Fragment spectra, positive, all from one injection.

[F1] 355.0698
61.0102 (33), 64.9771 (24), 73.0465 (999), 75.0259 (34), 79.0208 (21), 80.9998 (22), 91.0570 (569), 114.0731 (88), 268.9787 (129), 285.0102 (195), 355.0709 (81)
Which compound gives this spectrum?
Reads as siloxane background ion. Estimated probability 0.95. Retention time: 805 s.

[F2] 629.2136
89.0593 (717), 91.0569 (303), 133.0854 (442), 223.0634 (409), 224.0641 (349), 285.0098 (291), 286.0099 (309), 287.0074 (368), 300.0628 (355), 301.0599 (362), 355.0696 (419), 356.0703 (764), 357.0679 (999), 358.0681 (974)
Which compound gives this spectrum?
By mass alone: 89.0593 C4H9O2+. Possible markers: 89.0593 (polyethylene glycol unit). No confident formula. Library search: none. Retention time: 805 s.

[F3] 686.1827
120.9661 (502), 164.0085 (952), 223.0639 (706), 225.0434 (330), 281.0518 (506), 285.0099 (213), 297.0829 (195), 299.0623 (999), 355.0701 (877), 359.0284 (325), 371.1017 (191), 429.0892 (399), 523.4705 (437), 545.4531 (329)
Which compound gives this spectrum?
No confident formula. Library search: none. Retention time: 825 s.

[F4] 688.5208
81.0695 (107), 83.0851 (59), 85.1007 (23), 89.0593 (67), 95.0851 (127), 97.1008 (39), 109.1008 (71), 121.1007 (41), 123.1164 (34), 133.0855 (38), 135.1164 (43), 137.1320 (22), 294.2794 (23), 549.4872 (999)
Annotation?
Ion formula probably C34H74NO12+. This scan alone may not settle the call. Much of the strong signal is not assigned to this ion. Retention time: 829 s.

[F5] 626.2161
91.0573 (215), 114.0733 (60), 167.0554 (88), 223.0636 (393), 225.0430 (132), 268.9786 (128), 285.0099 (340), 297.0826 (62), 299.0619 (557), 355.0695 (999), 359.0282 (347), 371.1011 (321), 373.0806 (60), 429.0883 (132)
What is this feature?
Reads as siloxane background ion. Estimated probability 0.95. Retention time: 805 s.

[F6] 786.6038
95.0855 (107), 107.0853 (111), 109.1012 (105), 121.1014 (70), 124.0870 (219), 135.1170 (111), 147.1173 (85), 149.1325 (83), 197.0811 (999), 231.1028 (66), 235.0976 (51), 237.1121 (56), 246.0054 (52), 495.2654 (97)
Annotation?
By mass alone: 135.1170 C10H15+, 124.0870 C6H10N3+, 107.0853 C8H11+. No confident formula. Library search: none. Retention time: 817 s.

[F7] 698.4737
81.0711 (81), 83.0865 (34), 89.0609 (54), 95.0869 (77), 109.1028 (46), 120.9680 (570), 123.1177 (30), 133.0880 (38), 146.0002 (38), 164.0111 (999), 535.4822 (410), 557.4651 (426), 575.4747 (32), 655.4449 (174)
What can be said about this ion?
Fragments: 557.4651 C31H67NaO4P+, 120.9680 C2H2O4P+. Likely the lipid PE 31:1 (C36H70NO8P, [M+Na]+). Estimated probability 0.80. Retention time: 796 s.

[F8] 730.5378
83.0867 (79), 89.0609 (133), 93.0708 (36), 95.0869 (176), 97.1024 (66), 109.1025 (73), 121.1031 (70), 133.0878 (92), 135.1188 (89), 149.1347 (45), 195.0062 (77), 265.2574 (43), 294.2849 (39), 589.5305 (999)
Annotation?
Ion formula probably C40H77NO8P+. Estimated probability 0.80. Retention time: 817 s.

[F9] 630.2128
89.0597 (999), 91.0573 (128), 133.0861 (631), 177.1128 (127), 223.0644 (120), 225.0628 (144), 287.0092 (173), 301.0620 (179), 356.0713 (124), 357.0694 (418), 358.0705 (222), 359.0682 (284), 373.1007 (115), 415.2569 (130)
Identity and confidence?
By mass alone: 89.0597 C4H9O2+. Possible markers: 89.0597 (polyethylene glycol unit). No confident formula. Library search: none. Retention time: 807 s.

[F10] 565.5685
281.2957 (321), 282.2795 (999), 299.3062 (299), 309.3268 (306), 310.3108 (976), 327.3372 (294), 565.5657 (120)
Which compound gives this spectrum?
Peaks explained: 327.3372 C20H43N2O+, 310.3108 C20H40NO+, 309.3268 C20H41N2+, 299.3062 C18H39N2O+, 282.2795 C18H36NO+, 281.2957 C18H37N2+. Likely N-[2-(hexadecanoylamino)ethyl]octadecanamide, CCCCCCCCCCCCCCCCCC(=O)NCCNC(=O)CCCCCCCCCCCCCCC or a close isomer (C36H72N2O2, [M+H]+). Class: Fatty Acyls. Estimated probability 0.73. Retention time: 833 s.
Structure candidates for C36H72N2O2 [M+H]+, most likely first: N-[2-(hexadecanoylamino)ethyl]octadecanamide, CCCCCCCCCCCCCCCCCC(=O)NCCNC(=O)CCCCCCCCCCCCCCC (0.73) | other (0.27)

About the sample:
Acquired on: Orbitrap ID-X
Method: Orbitrap ID-X LC-MS/MS
Run type: blank
Title: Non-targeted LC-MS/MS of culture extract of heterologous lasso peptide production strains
